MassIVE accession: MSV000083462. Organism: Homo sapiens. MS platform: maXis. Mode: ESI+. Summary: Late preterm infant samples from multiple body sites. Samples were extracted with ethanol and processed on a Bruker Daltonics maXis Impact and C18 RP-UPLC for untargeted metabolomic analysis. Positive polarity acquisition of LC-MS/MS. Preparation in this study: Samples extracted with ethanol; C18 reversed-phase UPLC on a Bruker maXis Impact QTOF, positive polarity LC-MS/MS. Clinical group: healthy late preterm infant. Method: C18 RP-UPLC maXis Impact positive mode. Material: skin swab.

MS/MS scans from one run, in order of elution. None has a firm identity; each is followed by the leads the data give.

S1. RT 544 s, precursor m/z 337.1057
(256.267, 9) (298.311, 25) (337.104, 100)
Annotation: Tentative composition C18H18NaO5+. This scan alone may not settle the call.

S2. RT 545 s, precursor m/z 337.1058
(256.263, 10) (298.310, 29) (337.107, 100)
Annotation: Tentative composition C18H18NaO5+. This scan alone may not settle the call.

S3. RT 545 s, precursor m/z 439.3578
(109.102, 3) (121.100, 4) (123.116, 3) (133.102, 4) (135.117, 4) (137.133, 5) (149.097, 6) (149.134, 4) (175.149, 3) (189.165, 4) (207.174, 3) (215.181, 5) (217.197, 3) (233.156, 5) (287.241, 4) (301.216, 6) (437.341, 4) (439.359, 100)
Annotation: C30H47O2+; most likely C30H46O2 as [M+H]+. No structure assigned. (p = 0.82).
Peak assignments: 439.359: C30H47O2+ (precursor); 301.216: C20H29O2+ (loss of C10H18); 287.241: C20H31O+ (loss of C10H16O); 233.156: C15H21O2+; 217.197: C16H25+; 215.181: C16H23+; 207.174: C14H23O+; 189.165: C14H21+; 175.149: C13H19+; 149.134: C11H17+; 149.097: C10H13O+; 137.133: C10H17+; 135.117: C10H15+; 133.102: C10H13+; 123.116: C9H15+; 121.100: C9H13+; 109.102: C8H13+
Candidates for C30H46O2 [M+H]+, with the chance of each: Olean-12-ene-3,11-dione, CC1(C)CCC2(C)CCC3(C)C(=CC(=O)C4C5(C)CCC(=O)C(C)(C)C5CCC43C)C2C1: 0.15; CC1=CCC2(C)CCC3(C)C(=CC(=O)C4C5(C)CCC(O)C(C)(C)C5CCC43C)C2C1C: 0.09; CC1(CO)CCC2(C)CCC3(C)C(=CC(=O)C4C5(C)CC=CC(C)(C)C5CCC43C)C2C1: 0.08; something else: 0.68

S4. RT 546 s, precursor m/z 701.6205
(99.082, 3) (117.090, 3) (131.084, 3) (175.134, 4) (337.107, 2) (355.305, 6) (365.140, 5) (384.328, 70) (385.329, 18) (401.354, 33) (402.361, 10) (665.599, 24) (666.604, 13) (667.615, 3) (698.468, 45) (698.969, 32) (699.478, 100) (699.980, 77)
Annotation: Tentative composition C44H81N2O4+. Much of the strong signal is not assigned to this ion.

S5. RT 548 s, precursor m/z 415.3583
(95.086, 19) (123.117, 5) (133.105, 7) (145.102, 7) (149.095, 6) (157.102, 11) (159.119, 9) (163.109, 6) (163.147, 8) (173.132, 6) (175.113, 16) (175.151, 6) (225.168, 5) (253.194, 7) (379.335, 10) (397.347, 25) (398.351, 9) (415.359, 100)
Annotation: C28H47O2+; most likely C28H46O2 as [M+H]+. No structure assigned. (p = 0.90).
Peak assignments: 415.359: C28H47O2+ (precursor); 397.347: C28H45O+ (loss of H2O); 379.335: C28H43+ (loss of 2 H2O); 175.113: C12H15O+; 173.132: C13H17+; 163.147: C12H19+; 157.102: C12H13+; 149.095: C10H13O+; 145.102: C11H13+; 123.117: C9H15+; 95.086: C7H11+
Candidates for C28H46O2 [M+H]+, with the chance of each: CC(C)C(C)CCC(C)C1CCC2C3C(C=O)=C4CC(O)CCC4(C)C3CCC12C: 0.14; 7-Ketocampesterol, CC(C)C(C)CCC(C)C1CCC2C3C(=O)C=C4CC(O)CCC4(C)C3CCC12C: 0.08; CC(CCCC(C)(C)C)C1CCC2C3C(=O)C=C4CC(O)CCC4(C)C3CCC12C: 0.05; CCC(CCCC1CCC2C3C(=O)C=C4CC(O)CCC4(C)C3CCC12C)C(C)C: 0.05; something else: 0.68

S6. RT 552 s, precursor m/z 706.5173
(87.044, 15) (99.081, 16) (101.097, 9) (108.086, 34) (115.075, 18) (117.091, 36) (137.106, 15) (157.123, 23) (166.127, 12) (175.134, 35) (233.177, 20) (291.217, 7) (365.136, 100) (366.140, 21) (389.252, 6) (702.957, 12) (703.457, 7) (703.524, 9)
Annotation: By mass alone: 87.044 C4H7O2+.

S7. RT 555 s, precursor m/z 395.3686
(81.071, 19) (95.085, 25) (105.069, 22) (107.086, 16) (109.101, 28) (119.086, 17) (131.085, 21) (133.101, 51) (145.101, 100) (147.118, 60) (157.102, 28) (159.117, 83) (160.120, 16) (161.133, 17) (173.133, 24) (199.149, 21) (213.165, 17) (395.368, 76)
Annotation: Tentative composition C29H47+. (p = 0.88).
Peak assignments: 395.368: C29H47+ (precursor); 213.165: C16H21+ (loss of C13H26); 199.149: C15H19+ (loss of C14H28); 173.133: C13H17+; 161.133: C12H17+; 159.117: C12H15+; 157.102: C12H13+; 147.118: C11H15+; 145.101: C11H13+; 133.101: C10H13+; 131.085: C10H11+; 119.086: C9H11+; 109.101: C8H13+; 107.086: C8H11+; 105.069: C8H9+; 95.085: C7H11+; 81.071: C6H9+
Candidates, with the chance of each: Ikshusterol, CCC(CCC(C)C1CCC2C3C(O)C=C4CC(O)CCC4(C)C3CCC12C)C(C)C as [M+H-2H2O]+: 0.19; Stigmast-4-ene-3,6-diol, CCC(CCC(C)C1CCC2C3CC(O)C4=CC(O)CCC4(C)C3CCC12C)C(C)C as [M+H-2H2O]+: 0.04; CCC(CCC(C)C1CCC2C3C=CC4=CC=CCC4(C)C3CCC12C)C(C)C as [M+H]+: 0.04; something else: 0.73

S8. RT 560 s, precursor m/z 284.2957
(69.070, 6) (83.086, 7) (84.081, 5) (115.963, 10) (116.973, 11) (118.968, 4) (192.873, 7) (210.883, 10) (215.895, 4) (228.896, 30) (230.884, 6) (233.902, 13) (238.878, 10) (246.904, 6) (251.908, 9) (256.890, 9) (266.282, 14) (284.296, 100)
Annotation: C18H38NO+; most likely C18H37NO as [M+H]+. No structure assigned.

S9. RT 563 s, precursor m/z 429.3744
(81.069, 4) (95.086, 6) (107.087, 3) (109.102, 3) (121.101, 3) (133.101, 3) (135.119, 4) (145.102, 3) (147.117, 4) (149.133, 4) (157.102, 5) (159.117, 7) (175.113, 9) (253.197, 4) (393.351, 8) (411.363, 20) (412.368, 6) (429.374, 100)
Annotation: [M+H]+ of C29H48O2; a weak lead is CCC(CCC(C)C1CCC2C3C(=O)C=C4CC(O)CCC4(C)C3CCC12C)C(C)C or something close to it. (p = 0.51).
Peak assignments: 429.374: C29H49O2+ (precursor); 411.363: C29H47O+ (loss of H2O); 393.351: C29H45+ (loss of 2 H2O); 175.113: C12H15O+; 159.117: C12H15+; 157.102: C12H13+; 149.133: C11H17+; 147.117: C11H15+; 145.102: C11H13+; 135.119: C10H15+; 133.101: C10H13+; 121.101: C9H13+; 109.102: C8H13+; 107.087: C8H11+; 95.086: C7H11+; 81.069: C6H9+
Candidates for C29H48O2 [M+H]+, with the chance of each: CCC(CCC(C)C1CCC2C3C(=O)C=C4CC(O)CCC4(C)C3CCC12C)C(C)C: 0.35; CCC(CCC(C)C1CCC2C3C(C=O)=C4CC(O)CCC4(C)C3CCC12C)C(C)C: 0.07; Stigmastane-3,6-dione, CCC(CCC(C)C1CCC2C3CC(=O)C4CC(=O)CCC4(C)C3CCC12C)C(C)C: 0.05; something else: 0.53

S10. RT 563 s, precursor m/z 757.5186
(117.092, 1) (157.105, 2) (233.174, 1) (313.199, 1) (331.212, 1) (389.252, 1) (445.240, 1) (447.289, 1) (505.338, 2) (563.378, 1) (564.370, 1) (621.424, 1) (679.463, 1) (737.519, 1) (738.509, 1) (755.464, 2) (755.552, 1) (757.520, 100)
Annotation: Tentative composition C42H75N2NaO6P+. Another ion of the same compound would help confirm this.

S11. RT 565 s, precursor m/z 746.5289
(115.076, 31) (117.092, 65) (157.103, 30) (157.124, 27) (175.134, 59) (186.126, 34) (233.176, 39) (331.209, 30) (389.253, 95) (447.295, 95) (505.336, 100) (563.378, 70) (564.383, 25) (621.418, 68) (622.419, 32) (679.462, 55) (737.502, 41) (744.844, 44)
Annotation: By mass alone: 157.124 C9H17O2+. Tentative formulas, best first: C40H77NO9P+ (90% of fragment height).

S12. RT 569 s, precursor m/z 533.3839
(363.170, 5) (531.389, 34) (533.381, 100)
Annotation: Tentative composition C30H54NaO6+. Another ion of the same compound would help confirm this.

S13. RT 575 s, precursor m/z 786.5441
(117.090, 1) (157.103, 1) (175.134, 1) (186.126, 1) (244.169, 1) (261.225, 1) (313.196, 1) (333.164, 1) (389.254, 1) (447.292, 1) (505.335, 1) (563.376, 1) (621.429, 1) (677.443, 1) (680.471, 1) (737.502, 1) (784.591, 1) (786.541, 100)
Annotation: Likely the lipid PC O-36:6 (C44H78NO7P, [M+Na]+). Another ion of the same compound would help confirm this. (p = 0.74).
Peak assignments: 786.541: C44H78NNaO7P+ (precursor); 261.225: C18H29O+; 175.134: C9H19O3+; 157.103: C12H13+; 117.090: C6H13O2+

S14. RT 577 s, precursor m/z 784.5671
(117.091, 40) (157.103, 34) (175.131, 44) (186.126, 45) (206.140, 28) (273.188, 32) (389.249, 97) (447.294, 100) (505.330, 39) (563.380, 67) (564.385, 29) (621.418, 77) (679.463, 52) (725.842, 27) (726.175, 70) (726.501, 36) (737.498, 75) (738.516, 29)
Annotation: Tentative composition C44H83NO6PS+. This scan alone may not settle the call.

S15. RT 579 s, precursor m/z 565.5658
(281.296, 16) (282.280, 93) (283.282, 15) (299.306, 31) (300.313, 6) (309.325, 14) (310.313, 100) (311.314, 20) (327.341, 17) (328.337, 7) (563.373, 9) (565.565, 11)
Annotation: [M+H]+ of C36H72N2O2; probably N-[2-(hexadecanoylamino)ethyl]octadecanamide, CCCCCCCCCCCCCCCCCC(=O)NCCNC(=O)CCCCCCCCCCCCCCC or a near isomer. Likely class: Fatty Acyls. (p = 0.73).
Peak assignments: 565.565: C36H73N2O2+ (precursor); 327.341: C20H43N2O+; 310.313: C20H40NO+; 309.325: C20H41N2+; 299.306: C18H39N2O+; 282.280: C18H36NO+; 281.296: C18H37N2+
Candidates for C36H72N2O2 [M+H]+, with the chance of each: N-[2-(hexadecanoylamino)ethyl]octadecanamide, CCCCCCCCCCCCCCCCCC(=O)NCCNC(=O)CCCCCCCCCCCCCCC: 0.73; something else: 0.27

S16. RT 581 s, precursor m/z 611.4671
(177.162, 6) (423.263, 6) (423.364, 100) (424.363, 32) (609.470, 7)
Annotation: C39H63O5+; most likely C39H62O5 as [M+H]+. No structure assigned. (p = 0.87).
Peak assignments: 423.364: C30H47O+ (loss of C9H16O4); 177.162: C13H21+

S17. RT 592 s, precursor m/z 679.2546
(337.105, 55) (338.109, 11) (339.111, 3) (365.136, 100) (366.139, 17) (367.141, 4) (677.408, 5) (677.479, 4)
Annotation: Tentative formulas, best first: C40H39O10+ (87% of fragment height).

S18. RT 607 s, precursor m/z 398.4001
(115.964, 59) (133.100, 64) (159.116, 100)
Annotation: The ion is C25H52NO2+. This scan alone may not settle the call.

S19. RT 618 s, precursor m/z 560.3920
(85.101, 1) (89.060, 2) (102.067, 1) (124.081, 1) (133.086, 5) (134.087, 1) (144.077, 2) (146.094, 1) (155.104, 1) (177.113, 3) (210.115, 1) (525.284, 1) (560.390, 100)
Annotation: By mass alone: 89.060 C4H9O2+, 85.101 C6H13+. Possible markers: 89.060 (polyethylene glycol unit).

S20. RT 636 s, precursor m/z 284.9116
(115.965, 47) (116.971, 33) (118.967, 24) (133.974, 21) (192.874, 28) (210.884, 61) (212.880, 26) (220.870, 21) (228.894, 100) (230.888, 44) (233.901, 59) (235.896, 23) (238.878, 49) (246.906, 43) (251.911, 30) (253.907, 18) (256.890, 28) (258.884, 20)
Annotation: Reads as inorganic or metal-containing ion. (p = 0.80)

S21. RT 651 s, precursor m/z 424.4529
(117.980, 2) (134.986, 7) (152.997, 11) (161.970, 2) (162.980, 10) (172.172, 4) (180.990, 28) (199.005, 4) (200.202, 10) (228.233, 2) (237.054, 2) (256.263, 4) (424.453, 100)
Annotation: The ion is C28H58NO+. This scan alone may not settle the call.

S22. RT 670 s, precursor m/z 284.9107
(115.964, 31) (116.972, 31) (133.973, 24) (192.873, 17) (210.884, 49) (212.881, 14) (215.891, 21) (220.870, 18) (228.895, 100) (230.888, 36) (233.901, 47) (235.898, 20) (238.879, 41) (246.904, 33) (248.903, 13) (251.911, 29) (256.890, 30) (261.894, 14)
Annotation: Reads as inorganic or metal-containing ion. (p = 0.80)

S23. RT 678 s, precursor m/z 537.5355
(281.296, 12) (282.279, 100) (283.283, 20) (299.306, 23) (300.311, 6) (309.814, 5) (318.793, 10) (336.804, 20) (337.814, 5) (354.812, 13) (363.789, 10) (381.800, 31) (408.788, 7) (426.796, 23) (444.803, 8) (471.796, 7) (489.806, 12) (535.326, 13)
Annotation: [M+H]+ of C34H68N2O2; a weak lead is N-[2-(hexadecanoylamino)ethyl]hexadecanamide, CCCCCCCCCCCCCCCC(=O)NCCNC(=O)CCCCCCCCCCCCCCC or something close to it. Much of the strong signal is not assigned to this ion.

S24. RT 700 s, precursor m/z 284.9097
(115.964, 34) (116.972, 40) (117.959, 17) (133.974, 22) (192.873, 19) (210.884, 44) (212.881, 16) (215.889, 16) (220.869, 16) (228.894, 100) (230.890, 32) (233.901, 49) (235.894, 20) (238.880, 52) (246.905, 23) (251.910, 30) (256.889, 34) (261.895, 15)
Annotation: Reads as inorganic or metal-containing ion. (p = 0.80)

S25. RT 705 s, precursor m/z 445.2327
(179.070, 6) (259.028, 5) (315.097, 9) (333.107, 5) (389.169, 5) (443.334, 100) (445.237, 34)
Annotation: Tentative composition C20H39NaO7P+. Much of the strong signal is not assigned to this ion.
